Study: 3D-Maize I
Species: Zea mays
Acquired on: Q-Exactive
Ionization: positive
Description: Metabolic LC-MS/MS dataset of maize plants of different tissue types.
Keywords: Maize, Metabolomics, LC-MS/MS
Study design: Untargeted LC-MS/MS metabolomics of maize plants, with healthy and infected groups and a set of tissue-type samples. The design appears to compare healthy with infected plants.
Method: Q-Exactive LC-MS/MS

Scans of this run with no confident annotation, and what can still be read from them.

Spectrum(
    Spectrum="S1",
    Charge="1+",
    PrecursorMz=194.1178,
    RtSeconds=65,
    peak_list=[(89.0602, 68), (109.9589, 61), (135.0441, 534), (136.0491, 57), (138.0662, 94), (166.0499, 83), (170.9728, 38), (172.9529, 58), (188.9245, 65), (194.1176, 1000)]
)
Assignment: Losses from the precursor: C3H9N to 135.0441. The ion is C11H16NO2+. A better scan would help confirm this.

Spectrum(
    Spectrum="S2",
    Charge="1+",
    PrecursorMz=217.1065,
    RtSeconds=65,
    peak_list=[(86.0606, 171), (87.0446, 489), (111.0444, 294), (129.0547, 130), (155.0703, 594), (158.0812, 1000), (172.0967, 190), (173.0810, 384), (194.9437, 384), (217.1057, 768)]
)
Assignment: Fragments with one fitting formula: 111.0444 C6H7O2+, 87.0446 C4H7O2+, 86.0606 C4H8NO+.

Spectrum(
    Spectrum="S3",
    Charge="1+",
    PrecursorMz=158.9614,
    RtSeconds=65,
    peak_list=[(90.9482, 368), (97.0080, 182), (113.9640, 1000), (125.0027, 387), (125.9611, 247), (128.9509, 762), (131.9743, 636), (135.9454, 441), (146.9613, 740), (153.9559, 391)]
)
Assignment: Likely inorganic or metal-containing ion.

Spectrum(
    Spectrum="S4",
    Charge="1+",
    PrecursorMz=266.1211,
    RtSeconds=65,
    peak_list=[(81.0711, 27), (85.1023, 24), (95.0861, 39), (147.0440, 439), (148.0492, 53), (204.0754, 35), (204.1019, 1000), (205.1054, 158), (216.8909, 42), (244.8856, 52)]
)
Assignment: Ion C14H20NO2S+, likely [M]+ of C14H20NO2S; structure open.
Possible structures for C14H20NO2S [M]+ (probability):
- C[S+](C)CCCNC(=O)C=Cc1ccc(O)cc1 (in silico): 0.24
- none of these: 0.76

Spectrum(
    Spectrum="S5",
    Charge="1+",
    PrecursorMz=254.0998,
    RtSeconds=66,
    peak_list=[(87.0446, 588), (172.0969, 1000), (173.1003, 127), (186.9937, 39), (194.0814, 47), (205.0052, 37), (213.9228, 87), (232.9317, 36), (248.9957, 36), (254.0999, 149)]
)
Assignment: Ion C10H17NNaO5+, likely [M+Na]+ of C10H17NO5; structure open. A better scan would help confirm this.
Possible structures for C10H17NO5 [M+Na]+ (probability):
- 2-[acetyl(2-acetyloxyethyl)amino]ethyl acetate, CC(=O)OCCN(CCOC(C)=O)C(C)=O: 0.29
- none of these: 0.71

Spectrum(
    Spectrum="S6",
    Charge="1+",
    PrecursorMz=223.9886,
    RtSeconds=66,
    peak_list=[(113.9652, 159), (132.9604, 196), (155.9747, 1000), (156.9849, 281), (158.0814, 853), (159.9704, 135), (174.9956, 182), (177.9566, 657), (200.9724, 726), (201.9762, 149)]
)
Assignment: Likely inorganic or metal-containing ion.

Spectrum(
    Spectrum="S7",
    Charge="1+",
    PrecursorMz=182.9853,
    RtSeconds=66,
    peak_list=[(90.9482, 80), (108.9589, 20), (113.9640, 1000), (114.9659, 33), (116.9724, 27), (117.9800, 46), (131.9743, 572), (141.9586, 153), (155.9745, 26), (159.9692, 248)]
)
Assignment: Likely inorganic or metal-containing ion.

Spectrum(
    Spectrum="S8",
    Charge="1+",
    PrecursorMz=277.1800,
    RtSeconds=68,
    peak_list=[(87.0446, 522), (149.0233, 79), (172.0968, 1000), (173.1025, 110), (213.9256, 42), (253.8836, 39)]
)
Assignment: Tentative composition C17H25O3+. The call may need more than this one scan. Some main peaks are unassigned, so the spectrum may be mixed.

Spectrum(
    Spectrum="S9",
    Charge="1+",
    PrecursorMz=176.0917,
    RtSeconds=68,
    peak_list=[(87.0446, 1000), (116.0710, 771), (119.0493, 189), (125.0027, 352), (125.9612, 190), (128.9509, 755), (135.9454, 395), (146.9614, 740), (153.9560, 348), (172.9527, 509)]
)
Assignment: Losses from the precursor: C2H4O2 to 116.0710. Ion C7H14NO4+, likely [M+H]+ of C7H13NO4; structure open. Some main peaks are unassigned, so the spectrum may be mixed.

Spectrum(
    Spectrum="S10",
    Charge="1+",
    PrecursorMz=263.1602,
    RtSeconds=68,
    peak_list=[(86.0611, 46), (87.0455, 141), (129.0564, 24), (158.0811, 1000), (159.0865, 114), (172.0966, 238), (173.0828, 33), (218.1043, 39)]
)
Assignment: Losses from the precursor: C3H9NO2 to 172.0966. Tentative composition C11H23N2O5+.
Possible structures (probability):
- NCCOCCOCCNC(=O)CCCC(=O)O as [M+H]+: 0.06
- 2-(butanoylamino)-5-ethoxy-5-oxopentanoic acid, CCCC(=O)NC(CCC(=O)OCC)C(=O)O as [M+NH4]+: 0.06
- none of these: 0.88

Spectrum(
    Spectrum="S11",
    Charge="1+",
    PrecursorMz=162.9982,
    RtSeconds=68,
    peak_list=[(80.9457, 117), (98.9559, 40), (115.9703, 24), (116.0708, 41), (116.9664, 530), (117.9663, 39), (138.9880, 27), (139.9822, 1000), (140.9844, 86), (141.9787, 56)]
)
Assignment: Likely inorganic or metal-containing ion.

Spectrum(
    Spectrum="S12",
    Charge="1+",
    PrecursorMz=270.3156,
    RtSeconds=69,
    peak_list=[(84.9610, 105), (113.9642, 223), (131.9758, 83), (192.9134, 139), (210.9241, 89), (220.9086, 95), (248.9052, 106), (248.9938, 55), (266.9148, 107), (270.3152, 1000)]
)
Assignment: Tentative composition C18H40N+. A better scan would help confirm this.

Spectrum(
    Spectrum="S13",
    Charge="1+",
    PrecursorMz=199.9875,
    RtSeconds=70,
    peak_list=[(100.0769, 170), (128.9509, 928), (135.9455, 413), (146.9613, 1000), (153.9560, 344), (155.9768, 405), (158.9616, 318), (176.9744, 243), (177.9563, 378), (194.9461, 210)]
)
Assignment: Likely inorganic or metal-containing ion.

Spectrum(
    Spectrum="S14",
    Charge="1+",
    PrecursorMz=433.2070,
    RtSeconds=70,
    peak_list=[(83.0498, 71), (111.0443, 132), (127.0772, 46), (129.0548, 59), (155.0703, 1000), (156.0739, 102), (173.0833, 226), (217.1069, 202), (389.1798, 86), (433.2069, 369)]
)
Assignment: [M+H]+ of C20H32O10; best candidate, uncertain: 1,4,7,14,17,20-hexaoxacyclohexacosane-8,13,21,26-tetrone, O=C1CCCCC(=O)OCCOCCOC(=O)CCCCC(=O)OCCOCCO1.
Possible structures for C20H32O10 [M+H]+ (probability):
- 1,4,7,14,17,20-hexaoxacyclohexacosane-8,13,21,26-tetrone, O=C1CCCCC(=O)OCCOCCOC(=O)CCCCC(=O)OCCOCCO1: 0.67
- none of these: 0.33

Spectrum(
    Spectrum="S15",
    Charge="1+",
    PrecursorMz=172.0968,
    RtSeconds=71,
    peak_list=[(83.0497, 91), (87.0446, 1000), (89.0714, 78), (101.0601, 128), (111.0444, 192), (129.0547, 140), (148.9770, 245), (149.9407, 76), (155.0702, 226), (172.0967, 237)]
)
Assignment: Losses from the precursor: NH3 to 155.0702. Tentative composition C8H14NO3+.

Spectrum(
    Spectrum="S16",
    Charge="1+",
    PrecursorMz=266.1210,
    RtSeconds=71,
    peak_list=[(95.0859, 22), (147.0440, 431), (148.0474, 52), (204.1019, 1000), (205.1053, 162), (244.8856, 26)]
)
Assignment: Ion C14H20NO2S+, likely [M]+ of C14H20NO2S; structure open.
Possible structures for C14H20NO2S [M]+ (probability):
- C[S+](C)CCCNC(=O)C=Cc1ccc(O)cc1 (in silico): 0.24
- none of these: 0.76

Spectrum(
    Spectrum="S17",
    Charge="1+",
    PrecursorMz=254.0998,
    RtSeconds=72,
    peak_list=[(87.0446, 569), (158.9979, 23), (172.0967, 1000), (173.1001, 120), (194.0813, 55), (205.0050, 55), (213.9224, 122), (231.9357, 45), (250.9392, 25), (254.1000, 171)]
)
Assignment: Ion C10H17NNaO5+, likely [M+Na]+ of C10H17NO5; structure open. A better scan would help confirm this.
Possible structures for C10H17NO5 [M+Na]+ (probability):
- 2-[acetyl(2-acetyloxyethyl)amino]ethyl acetate, CC(=O)OCCN(CCOC(C)=O)C(C)=O: 0.29
- none of these: 0.71

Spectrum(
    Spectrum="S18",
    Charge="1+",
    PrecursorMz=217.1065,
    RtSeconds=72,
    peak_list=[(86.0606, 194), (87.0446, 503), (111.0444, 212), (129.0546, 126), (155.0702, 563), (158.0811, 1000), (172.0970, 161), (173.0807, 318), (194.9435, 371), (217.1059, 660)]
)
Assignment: Fragments with one fitting formula: 111.0444 C6H7O2+, 87.0446 C4H7O2+, 86.0606 C4H8NO+.

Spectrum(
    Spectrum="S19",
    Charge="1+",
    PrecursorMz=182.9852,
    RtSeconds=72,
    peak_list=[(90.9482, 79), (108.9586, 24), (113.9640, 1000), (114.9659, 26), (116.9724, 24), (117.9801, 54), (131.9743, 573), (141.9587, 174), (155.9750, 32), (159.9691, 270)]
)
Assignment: Likely inorganic or metal-containing ion.

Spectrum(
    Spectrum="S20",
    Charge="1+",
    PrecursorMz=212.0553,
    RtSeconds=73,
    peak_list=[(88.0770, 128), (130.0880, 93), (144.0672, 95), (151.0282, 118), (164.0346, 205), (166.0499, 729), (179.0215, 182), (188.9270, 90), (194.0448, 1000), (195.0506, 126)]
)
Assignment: Losses from the precursor: H2O to 194.0448, CH2O2 to 166.0499. [M+H]+ of C9H9NO5; best candidate, uncertain: DIMBOA, COc1ccc2c(c1)OC(O)C(=O)N2O. A better scan would help confirm this.
Possible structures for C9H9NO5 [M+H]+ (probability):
- DIMBOA, COc1ccc2c(c1)OC(O)C(=O)N2O: 0.52
- N-hydroxy-N-(2-hydroxy-4-methoxyphenyl)-2-oxoacetamide, COc1ccc(N(O)C(=O)C=O)c(O)c1: 0.04
- none of these: 0.44

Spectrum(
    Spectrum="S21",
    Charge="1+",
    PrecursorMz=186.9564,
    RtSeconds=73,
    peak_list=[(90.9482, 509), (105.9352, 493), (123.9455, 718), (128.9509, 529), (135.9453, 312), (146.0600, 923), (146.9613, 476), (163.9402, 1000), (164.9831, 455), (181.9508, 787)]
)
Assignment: Likely inorganic or metal-containing ion.

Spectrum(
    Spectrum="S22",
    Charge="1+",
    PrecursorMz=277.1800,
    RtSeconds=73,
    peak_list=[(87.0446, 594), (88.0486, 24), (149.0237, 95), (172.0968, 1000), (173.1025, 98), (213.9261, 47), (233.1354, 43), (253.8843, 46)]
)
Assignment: Tentative composition C17H25O3+. May be an in-source fragment. Some main peaks are unassigned, so the spectrum may be mixed.

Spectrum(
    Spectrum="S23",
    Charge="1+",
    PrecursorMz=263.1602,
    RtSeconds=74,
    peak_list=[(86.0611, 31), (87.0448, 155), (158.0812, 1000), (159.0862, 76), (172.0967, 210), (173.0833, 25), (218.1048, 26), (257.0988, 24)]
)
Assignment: Losses from the precursor: C3H9NO2 to 172.0967. Tentative composition C11H23N2O5+.
Possible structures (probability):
- NCCOCCOCCNC(=O)CCCC(=O)O as [M+H]+: 0.06
- 2-(butanoylamino)-5-ethoxy-5-oxopentanoic acid, CCCC(=O)NC(CCC(=O)OCC)C(=O)O as [M+NH4]+: 0.06
- none of these: 0.88

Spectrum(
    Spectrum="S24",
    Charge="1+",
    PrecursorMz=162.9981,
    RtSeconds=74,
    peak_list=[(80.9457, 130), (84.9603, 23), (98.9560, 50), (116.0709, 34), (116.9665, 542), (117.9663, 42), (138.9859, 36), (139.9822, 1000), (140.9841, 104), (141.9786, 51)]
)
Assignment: Likely inorganic or metal-containing ion.

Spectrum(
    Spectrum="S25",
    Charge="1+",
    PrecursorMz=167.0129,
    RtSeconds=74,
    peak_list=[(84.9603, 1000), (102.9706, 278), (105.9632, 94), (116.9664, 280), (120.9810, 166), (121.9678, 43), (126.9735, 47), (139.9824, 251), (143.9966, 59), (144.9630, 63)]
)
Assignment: Likely inorganic or metal-containing ion.

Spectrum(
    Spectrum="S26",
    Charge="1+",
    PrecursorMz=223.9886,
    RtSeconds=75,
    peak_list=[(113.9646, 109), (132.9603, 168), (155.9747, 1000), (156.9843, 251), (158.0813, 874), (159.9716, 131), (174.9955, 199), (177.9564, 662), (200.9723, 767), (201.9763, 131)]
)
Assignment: Likely inorganic or metal-containing ion.

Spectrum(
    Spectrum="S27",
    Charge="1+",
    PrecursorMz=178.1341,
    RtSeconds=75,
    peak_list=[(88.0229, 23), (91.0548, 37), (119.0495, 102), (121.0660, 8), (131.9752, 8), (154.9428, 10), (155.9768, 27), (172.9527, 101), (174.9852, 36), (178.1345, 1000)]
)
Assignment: Tentative composition C10H16N3+. The call may need more than this one scan.

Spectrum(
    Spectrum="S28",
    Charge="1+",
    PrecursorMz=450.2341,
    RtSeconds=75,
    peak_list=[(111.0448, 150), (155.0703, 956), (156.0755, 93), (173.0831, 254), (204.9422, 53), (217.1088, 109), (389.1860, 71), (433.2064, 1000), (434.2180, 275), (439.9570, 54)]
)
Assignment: The ion is C20H36NO10+. Class: Carboxylic acids and derivatives.

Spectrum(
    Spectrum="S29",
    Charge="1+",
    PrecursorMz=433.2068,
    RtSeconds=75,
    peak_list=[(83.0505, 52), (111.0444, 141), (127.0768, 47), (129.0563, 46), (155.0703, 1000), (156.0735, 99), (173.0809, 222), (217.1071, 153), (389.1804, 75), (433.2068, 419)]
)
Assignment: [M+H]+ of C20H32O10; best candidate, uncertain: 1,4,7,14,17,20-hexaoxacyclohexacosane-8,13,21,26-tetrone, O=C1CCCCC(=O)OCCOCCOC(=O)CCCCC(=O)OCCOCCO1.
Possible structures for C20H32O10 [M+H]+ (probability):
- 1,4,7,14,17,20-hexaoxacyclohexacosane-8,13,21,26-tetrone, O=C1CCCCC(=O)OCCOCCOC(=O)CCCCC(=O)OCCOCCO1: 0.67
- none of these: 0.33

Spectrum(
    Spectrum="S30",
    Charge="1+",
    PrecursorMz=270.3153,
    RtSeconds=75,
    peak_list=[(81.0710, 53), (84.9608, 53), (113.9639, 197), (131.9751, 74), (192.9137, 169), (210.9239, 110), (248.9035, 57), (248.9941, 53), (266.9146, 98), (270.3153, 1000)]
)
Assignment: Tentative composition C18H40N+. A better scan would help confirm this.
